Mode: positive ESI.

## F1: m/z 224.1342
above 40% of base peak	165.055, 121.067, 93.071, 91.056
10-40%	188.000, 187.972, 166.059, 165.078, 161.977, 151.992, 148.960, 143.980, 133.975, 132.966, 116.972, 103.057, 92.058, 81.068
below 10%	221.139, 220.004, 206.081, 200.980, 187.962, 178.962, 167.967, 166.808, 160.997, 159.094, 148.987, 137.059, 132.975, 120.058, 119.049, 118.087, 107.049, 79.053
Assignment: Small ions: 118.087 C5H12NO2+. RT = 798 s

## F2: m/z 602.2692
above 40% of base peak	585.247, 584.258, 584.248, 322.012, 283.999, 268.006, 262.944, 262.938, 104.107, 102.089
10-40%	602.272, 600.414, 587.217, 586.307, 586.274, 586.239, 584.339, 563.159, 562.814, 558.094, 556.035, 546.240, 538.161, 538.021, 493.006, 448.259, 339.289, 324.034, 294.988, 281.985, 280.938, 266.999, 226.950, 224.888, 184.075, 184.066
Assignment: Losses from the precursor: H2O to 584.258. Small ions: 104.107 C5H14NO+. RT = 806 s

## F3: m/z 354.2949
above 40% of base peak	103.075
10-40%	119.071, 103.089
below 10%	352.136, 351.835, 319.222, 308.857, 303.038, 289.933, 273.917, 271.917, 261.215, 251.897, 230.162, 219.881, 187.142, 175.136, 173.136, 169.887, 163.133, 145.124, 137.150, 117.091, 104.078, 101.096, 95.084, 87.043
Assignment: Small ions: 145.124 C8H17O2+, 103.089 C4H11N2O+, 87.043 C4H7O2+. RT = 811 s

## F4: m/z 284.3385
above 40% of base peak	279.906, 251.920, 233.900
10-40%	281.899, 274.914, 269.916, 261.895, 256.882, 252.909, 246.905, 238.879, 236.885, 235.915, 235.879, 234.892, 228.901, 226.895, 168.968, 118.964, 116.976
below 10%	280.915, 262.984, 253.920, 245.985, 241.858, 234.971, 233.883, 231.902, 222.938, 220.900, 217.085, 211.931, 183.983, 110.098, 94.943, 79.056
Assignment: Small ions: 79.056 C6H7+. RT = 820 s

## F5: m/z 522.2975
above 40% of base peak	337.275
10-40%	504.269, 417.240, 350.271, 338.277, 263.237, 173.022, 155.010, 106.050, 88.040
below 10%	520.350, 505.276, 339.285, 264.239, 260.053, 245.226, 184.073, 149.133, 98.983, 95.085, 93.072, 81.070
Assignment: Best ion formula, uncertain: C24H44NO11+. This spectrum alone may not be enough to confirm it. RT = 836 s.
Peaks: 350.271 = C21H36NO3+ | 337.275 = C21H37O3+ | 263.237 = C18H31O+ | 245.226 = C18H29+ | 95.085 = C7H11+

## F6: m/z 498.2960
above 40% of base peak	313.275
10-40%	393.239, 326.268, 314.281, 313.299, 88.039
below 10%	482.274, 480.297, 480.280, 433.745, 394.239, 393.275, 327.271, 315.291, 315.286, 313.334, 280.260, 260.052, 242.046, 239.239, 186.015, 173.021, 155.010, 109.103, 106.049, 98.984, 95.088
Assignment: Small ions: 106.049 C3H8NO3+, 88.039 C3H6NO2+. RT = 867 s

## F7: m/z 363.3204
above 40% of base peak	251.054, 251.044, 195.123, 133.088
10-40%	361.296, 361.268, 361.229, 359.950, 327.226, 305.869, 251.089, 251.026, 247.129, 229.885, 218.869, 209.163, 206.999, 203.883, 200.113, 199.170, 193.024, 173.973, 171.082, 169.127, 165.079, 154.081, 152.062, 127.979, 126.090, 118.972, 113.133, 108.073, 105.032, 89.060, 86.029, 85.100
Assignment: Small ions: 113.133 C8H17+, 89.060 C4H9O2+, 85.100 C6H13+. RT = 894 s

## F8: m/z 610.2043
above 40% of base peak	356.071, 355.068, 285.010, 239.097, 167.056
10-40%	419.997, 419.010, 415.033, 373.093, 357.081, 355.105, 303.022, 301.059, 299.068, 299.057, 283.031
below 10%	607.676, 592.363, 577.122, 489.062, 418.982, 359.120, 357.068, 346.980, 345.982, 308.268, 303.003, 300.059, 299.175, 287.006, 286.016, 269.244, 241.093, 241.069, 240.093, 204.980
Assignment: Reads as siloxane background ion. RT = 922 s

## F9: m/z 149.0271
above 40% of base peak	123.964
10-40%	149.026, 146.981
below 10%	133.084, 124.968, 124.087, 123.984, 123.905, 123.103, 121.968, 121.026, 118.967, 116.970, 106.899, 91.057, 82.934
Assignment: Reads as inorganic or metal-containing ion. RT = 925 s

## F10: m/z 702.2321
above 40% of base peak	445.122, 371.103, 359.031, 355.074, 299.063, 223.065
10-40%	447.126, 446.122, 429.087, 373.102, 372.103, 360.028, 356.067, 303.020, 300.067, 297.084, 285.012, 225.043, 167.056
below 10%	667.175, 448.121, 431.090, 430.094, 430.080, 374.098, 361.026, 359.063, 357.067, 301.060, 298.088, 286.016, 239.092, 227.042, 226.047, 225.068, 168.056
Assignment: Reads as siloxane background ion. RT = 929 s

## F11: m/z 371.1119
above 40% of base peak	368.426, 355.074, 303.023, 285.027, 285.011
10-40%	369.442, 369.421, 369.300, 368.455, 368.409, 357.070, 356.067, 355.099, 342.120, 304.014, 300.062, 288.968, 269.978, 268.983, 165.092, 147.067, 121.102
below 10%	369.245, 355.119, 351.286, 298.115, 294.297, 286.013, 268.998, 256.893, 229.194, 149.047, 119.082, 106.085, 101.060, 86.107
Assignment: Small ions: 121.102 C9H13+, 106.085 C4H12NO2+. RT = 934 s

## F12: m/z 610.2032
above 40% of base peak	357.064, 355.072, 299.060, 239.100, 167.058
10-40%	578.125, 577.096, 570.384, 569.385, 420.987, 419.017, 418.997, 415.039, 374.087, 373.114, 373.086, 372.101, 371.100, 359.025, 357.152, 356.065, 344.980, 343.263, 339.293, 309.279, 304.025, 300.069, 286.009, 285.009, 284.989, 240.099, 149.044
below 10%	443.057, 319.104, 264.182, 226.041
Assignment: Reads as siloxane background ion. This scan alone may not settle the call. RT = 967 s

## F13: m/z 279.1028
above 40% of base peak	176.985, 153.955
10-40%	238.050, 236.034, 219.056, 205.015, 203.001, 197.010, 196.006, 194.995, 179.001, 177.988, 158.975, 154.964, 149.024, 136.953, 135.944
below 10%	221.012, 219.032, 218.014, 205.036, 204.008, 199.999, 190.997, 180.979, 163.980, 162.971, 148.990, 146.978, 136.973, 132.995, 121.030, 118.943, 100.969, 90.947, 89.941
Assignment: Reads as metal adduct ion. RT = 1044 s

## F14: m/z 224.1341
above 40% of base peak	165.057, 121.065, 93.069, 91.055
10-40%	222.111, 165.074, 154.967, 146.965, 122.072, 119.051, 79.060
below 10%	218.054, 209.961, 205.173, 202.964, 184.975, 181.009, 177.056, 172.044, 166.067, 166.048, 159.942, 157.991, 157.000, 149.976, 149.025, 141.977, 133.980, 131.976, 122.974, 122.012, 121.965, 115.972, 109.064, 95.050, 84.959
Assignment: Ranked ion formulas (unconfirmed): C9H22NO3S+ 0.27. RT = 1052 s

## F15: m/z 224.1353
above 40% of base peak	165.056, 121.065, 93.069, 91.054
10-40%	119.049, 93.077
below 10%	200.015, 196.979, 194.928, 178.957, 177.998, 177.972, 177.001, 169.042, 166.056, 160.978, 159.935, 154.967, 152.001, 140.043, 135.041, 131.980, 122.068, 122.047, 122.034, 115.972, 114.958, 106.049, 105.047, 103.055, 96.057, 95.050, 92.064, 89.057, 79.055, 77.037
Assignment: Ranked ion formulas (unconfirmed): C9H22NO3S+ 0.15. RT = 1057 s

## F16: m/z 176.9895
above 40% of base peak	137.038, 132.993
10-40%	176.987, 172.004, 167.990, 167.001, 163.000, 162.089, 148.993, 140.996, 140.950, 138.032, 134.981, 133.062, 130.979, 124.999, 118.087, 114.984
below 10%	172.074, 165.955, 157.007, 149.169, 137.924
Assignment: Losses from the precursor: CO to 148.993. RT = 1067 s
